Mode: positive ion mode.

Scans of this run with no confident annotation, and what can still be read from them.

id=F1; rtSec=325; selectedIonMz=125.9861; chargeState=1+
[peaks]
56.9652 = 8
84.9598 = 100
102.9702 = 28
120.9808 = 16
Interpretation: Reads as calcium adduct ion (CaC3H4NO2+).

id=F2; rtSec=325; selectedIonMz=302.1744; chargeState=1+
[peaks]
57.0338 = 18 <C3H5O+>
81.0703 = 3
84.9599 = 3
90.9767 = 3
107.0853 = 9 <C8H11+>
109.1014 = 3
125.0960 = 8 <C8H13O+>
153.0911 = 100 <C9H13O2+>
163.1122 = 3
165.1277 = 3
181.1221 = 36 <C11H17O2+>
191.1066 = 3
209.1175 = 17 <C12H17O3+ (C6H7N lost)>
228.1394 = 15
256.1710 = 3
256.8820 = 4
284.1641 = 28 <C18H22NO2+ (H2O lost)>
302.1741 = 75 <C18H24NO3+ precursor>
Interpretation: Composition C18H24NO3+; not identified further. A better scan would help confirm this.

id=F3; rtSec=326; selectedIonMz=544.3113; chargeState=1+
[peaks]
95.0854 = 5 <C7H11+>
109.1008 = 2
111.0440 = 4 <C6H7O2+>
123.0440 = 72 <C7H7O2+>
137.0597 = 2
147.0439 = 9 <C9H7O2+>
163.0752 = 3
305.2469 = 6 <C20H33O2+>
333.2420 = 100 <C21H33O3+>
334.2454 = 10
351.2531 = 33 <C21H35O4+>
352.2555 = 2
357.2423 = 9
399.2514 = 2
409.2366 = 5 <C26H33O4+>
455.2434 = 4 <C27H35O6+ (H11NO4 lost)>
Interpretation: Ion C27H46NO10+, likely [M+NH4]+ of C27H42O10; structure open.
Candidates for C27H42O10 [M+NH4]+, with the chance of each: O=C(O)CCCCCCCCCCCCCCc1cc(O)cc(OC2OC(C(=O)O)C(O)C(O)C2O)c1 (in silico) (0.15); none of these (0.85)

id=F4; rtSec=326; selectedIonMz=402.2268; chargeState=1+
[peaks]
69.0339 = 3
105.0699 = 100 <C8H9+>
117.0546 = 4 <C5H9O3+>
119.0496 = 5 <C8H7O+>
121.0650 = 19 <C8H9O+>
232.9282 = 15
237.1105 = 6
250.9387 = 5
357.1701 = 5 <C21H25O5+ (C2H7N lost)>
Interpretation: Ion formula probably C23H32NO5+.

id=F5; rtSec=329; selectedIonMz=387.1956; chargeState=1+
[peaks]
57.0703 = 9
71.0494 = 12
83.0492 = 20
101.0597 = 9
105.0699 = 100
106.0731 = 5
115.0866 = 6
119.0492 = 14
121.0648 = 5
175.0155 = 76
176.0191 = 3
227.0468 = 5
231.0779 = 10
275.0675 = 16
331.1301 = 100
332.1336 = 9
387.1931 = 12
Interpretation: Fragments with one fitting formula: 115.0866 C5H11N2O+, 105.0699 C8H9+, 101.0597 C5H9O2+, 83.0492 C5H7O+, 71.0494 C4H7O+, 57.0703 C4H9+.

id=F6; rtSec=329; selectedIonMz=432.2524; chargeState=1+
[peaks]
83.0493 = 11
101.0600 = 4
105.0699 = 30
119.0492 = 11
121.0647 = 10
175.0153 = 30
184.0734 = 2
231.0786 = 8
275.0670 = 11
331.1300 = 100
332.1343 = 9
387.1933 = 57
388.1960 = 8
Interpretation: Fragments with one fitting formula: 121.0647 C8H9O+, 105.0699 C8H9+, 83.0493 C5H7O+.

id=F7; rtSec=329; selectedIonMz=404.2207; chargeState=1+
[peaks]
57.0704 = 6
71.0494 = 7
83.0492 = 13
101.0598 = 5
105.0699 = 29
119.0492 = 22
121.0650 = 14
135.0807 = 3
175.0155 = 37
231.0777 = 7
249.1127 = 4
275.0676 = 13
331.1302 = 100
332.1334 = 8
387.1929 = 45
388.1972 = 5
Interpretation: Likely metal adduct ion.

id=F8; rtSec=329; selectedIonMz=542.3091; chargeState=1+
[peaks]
73.9701 = 6
95.0856 = 7 <C7H11+>
96.0443 = 7 <C5H6NO+>
101.0596 = 30 <C5H9O2+>
122.0600 = 8 <C7H8NO+>
140.0541 = 5
174.0773 = 8
184.0733 = 10 <C5H15NO4P+>
264.2684 = 100 <C18H34N+>
269.0955 = 6
342.2795 = 35 <C23H36NO+>
360.2903 = 10 <C23H38NO2+>
390.3005 = 9
408.3098 = 28
426.3212 = 10
458.2667 = 13 <C23H41NO6P+ (CH8O4 lost)>
470.2644 = 7
491.7976 = 7
Interpretation: Ion formula probably C24H49NO10P+.

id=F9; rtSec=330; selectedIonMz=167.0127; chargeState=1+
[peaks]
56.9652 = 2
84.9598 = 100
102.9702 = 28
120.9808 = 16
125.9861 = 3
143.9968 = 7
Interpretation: Likely inorganic or metal-containing ion.

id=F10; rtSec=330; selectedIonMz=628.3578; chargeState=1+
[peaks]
86.0965 = 16 <C5H12N+>
104.1070 = 100 <C5H14NO+>
146.9818 = 13 <C2H5NaO4P+>
427.2835 = 7
445.2914 = 4
551.2748 = 8
569.2850 = 17 <C27H47NaO9P+ (C3H9N lost)>
Interpretation: A weak lead: PC 22:2;O, C30H56NO9P, [M+Na]+.

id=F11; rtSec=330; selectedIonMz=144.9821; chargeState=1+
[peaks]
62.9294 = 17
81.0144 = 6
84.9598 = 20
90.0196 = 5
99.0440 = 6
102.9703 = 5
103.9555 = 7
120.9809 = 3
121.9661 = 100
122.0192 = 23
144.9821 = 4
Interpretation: Likely inorganic or metal-containing ion.

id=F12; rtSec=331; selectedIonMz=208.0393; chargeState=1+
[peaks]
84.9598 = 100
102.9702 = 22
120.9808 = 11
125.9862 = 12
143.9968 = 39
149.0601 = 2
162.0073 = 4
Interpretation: Reads as calcium adduct ion (CaC7H10N3O2+).

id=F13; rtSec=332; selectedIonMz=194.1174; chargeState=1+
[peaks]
58.0656 = 17 <C3H8N+>
89.0597 = 2
95.0491 = 4 <C6H7O+ (C5H9NO lost)>
107.0490 = 3 <C7H7O+ (C4H9NO lost)>
135.0440 = 53 <C8H7O2+ (C3H9N lost)>
136.0476 = 2
167.0704 = 4
194.1176 = 100 <C11H16NO2+ precursor>
Interpretation: Tentatively (4-carboxyphenyl)methyl-trimethylazanium, C[N+](C)(C)Cc1ccc(C(=O)O)cc1 (C11H16NO2, [M]+).
Candidates for C11H16NO2 [M]+, with the chance of each: (4-carboxyphenyl)methyl-trimethylazanium, C[N+](C)(C)Cc1ccc(C(=O)O)cc1 (0.57); (3-carboxyphenyl)methyl-trimethylazanium, C[N+](C)(C)Cc1cccc(C(=O)O)c1 (0.06); none of these (0.37)

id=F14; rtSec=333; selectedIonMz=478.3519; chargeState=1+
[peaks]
64.9779 = 6
83.0492 = 8 <C5H7O+>
109.1011 = 6 <C8H13+>
119.0854 = 13 <C9H11+>
169.1012 = 15 <C13H13+>
181.0263 = 7
185.1335 = 6
223.1479 = 8 <C17H19+>
225.1635 = 8 <C17H21+>
251.1791 = 100 <C19H23+>
293.2269 = 20
311.2369 = 6
369.1834 = 8
407.2944 = 34 <C28H39O2+ (H9NO3 lost)>
425.3051 = 17 <C28H41O3+ (2 H2O + NH3 lost)>
437.1923 = 42
438.1987 = 14
443.3152 = 14 <C28H43O4+ (H2O + NH3 lost)>
Interpretation: Ion formula probably C28H48NO5+. Likely class: Steroids and steroid derivatives.

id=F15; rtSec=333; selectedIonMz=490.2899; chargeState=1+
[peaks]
57.0704 = 11 <C4H9+>
67.0545 = 2
69.0703 = 3
71.0858 = 10 <C5H11+>
81.0699 = 5 <C6H9+>
85.1012 = 6 <C6H13+>
86.0965 = 35 <C5H12N+>
95.0855 = 6 <C7H11+>
104.1069 = 7 <C5H14NO+>
146.9817 = 100 <C2H5NaO4P+>
229.2169 = 2
285.2419 = 50 <C17H33O3+>
286.2451 = 6
431.2165 = 49 <C19H37NaO7P+ (C3H9N lost)>
432.2209 = 5
490.2893 = 21 <C22H46NNaO7P+ precursor>
Interpretation: A weak lead: LPC 14:0, C22H46NO7P, [M+Na]+.

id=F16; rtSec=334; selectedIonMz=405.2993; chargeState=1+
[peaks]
81.0699 = 13 <C6H9+>
93.0699 = 13 <C7H9+>
105.0698 = 100 <C8H9+>
115.0753 = 13 <C6H11O2+>
119.0494 = 13 <C8H7O+>
121.0650 = 13 <C8H9O+>
133.1011 = 33 <C10H13+>
145.1010 = 13 <C11H13+>
159.1165 = 59 <C12H15+>
161.1324 = 29 <C12H17+>
173.1325 = 22 <C13H17+>
199.1477 = 13 <C15H19+>
319.2421 = 23 <C24H31+ (CH10O4 lost)>
337.2536 = 45 <C24H33O+ (CH8O3 lost)>
355.2627 = 13 <C24H35O2+ (CH6O2 lost)>
369.2791 = 88 <C25H37O2+ (2 H2O lost)>
370.2815 = 13
387.2914 = 60
Interpretation: [M+H]+ of C25H40O4; a weak lead is COC(=O)CCC(C)C1CCC2C3CC(=O)C4CC(O)CCC4(C)C3CCC12C or something close to it. Likely class: Steroids and steroid derivatives.

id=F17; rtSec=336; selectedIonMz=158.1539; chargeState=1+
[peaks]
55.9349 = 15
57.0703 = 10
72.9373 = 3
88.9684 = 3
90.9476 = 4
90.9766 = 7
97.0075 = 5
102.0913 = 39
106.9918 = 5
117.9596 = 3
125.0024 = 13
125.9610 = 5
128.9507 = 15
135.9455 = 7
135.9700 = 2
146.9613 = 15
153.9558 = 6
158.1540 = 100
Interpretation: Ion C9H20NO+, likely [M+H]+ of C9H19NO; structure open.

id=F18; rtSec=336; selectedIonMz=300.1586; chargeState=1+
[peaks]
81.0700 = 2
133.0853 = 1
212.1073 = 2
226.1227 = 17 <C15H16NO+ (C3H6O2 lost)>
226.1587 = 2
236.9221 = 1
239.1307 = 12 <C16H17NO+•>
240.0996 = 1
240.1379 = 8 <C16H18NO+ (C2H4O2 lost)>
241.1453 = 2
254.1538 = 63 <C17H20NO+ (CH2O2 lost)>
255.1573 = 6
256.0966 = 16 <C15H14NO3+ (C3H8 lost)>
271.1183 = 1
272.1265 = 4
284.1284 = 9 <C17H18NO3+ (CH4 lost)>
285.1350 = 16 <C17H19NO3+•>
300.1588 = 100 <C18H22NO3+ precursor>
Interpretation: Ion formula probably C18H22NO3+. A better scan would help confirm this.

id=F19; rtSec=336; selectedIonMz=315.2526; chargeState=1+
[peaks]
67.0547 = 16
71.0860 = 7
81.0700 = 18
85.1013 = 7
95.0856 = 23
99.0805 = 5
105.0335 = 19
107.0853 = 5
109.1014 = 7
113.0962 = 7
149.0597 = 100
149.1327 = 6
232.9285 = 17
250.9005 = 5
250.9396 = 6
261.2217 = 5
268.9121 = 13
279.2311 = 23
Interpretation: Ion formula probably C18H35O4+.

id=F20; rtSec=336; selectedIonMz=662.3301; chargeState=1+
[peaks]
67.0546 = 25 <C5H7+>
79.0544 = 27 <C6H7+>
81.0700 = 24 <C6H9+>
86.0601 = 74 <C4H8NO+>
91.0542 = 30 <C7H7+>
93.0698 = 26 <C7H9+>
95.0857 = 20 <C7H11+>
97.0283 = 24 <C5H5O2+>
110.0600 = 27 <C6H8NO+>
117.0698 = 19 <C9H9+>
119.0855 = 23 <C9H11+>
122.0599 = 39 <C7H8NO+>
131.0853 = 19 <C10H11+>
140.0705 = 45 <C7H10NO2+>
152.0705 = 48 <C8H10NO2+>
170.0810 = 28 <C8H12NO3+>
188.0914 = 35 <C8H14NO4+>
359.2583 = 100 <C23H35O3+>
Interpretation: Ion formula probably C31H53NO12P+.
Candidates for C31H52NO12P [M+H]+, with the chance of each: CCC=CCC=CCC=CCC=CCC=CCCCC(=O)OC(CO)COP(=O)(O)OCCNCC1(O)OCC(O)C(O)C1O (in silico) (0.09); CCC=CCC=CCC=CCC=CCC=CCCCC(=O)OCC(O)COP(=O)(O)OCCNCC1(O)OCC(O)C(O)C1O (in silico) (0.06); none of these (0.85)

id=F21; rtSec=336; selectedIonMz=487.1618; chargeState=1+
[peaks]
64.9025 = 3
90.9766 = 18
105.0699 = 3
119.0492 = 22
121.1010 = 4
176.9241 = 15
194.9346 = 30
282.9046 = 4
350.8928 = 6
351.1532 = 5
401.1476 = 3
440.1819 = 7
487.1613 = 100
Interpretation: Ion formula probably C20H34NaO8P2+. Another ion of the same compound would help confirm this.

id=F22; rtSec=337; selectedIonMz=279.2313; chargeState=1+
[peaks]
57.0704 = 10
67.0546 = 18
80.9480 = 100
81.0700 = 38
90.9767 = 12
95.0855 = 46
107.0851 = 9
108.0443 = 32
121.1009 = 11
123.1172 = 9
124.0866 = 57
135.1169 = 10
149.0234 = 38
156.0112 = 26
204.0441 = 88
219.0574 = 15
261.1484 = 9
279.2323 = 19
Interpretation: Composition C18H31O2+; not identified further. A better scan would help confirm this. Some main peaks are unassigned, so the spectrum may be mixed.

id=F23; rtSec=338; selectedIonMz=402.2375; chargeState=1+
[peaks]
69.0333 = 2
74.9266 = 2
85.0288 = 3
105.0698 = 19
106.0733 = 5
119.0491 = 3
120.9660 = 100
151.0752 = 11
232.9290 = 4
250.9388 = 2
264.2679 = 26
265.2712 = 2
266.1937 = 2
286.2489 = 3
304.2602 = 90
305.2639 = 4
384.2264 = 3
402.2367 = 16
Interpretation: Composition C18H38NNaO5P+; not identified further.

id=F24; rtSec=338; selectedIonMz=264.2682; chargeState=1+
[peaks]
57.0703 = 2 <C4H9+>
64.9448 = 1
67.0545 = 3 <C5H7+>
71.0857 = 2 <C5H11+>
79.0544 = 2 <C6H7+>
81.0700 = 3 <C6H9+>
82.0654 = 13 <C5H8N+>
93.0699 = 2 <C7H9+>
95.0857 = 2 <C7H11+>
96.0808 = 2 <C6H10N+>
107.0857 = 2 <C8H11+>
119.0493 = 2
128.9538 = 1
135.0027 = 9
205.1591 = 11
216.1376 = 2
264.2682 = 100 <C18H34N+ precursor>
Interpretation: Ion formula probably C18H34N+.

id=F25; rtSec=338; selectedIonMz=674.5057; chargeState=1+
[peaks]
57.0339 = 8 <C3H5O+>
59.0496 = 100 <C3H7O+>
115.0752 = 6 <C6H11O2+>
117.0910 = 37 <C6H13O2+>
175.1326 = 14 <C9H19O3+>
233.1751 = 3
447.3449 = 2
Interpretation: Likely PPG (11), CC(O)COC(C)COC(C)COC(C)COC(C)COC(C)COC(C)COC(C)COC(C)COC(C)COC(C)CO (C33H68O12, [M+NH4]+).
Candidates for C33H68O12 [M+NH4]+, with the chance of each: PPG (11), CC(O)COC(C)COC(C)COC(C)COC(C)COC(C)COC(C)COC(C)COC(C)COC(C)COC(C)CO (0.83); none of these (0.17)
